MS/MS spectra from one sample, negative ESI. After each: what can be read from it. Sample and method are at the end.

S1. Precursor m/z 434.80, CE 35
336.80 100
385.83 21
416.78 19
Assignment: Likely inorganic or metal-containing ion. (p = 0.65). RT = 312 s

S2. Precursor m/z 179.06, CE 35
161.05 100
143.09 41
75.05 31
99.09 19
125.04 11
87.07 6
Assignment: Best ion formula, uncertain: C6H11O6-. RT = 405 s

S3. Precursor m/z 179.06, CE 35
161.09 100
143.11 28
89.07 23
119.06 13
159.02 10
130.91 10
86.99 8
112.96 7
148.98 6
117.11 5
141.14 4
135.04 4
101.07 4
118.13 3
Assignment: The ion is C6H11O6-. This ion alone may not settle the call. RT = 511 s

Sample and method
Listed for the study as a whole: Jatropha curcas, blank sample
Acquired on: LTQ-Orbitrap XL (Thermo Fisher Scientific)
Sample: dev stage: stage 1 (female flower-buds); isolate: KDRI2022_SE15_JC0001; organism: Jatropha curcas; tissue: fruit
Title: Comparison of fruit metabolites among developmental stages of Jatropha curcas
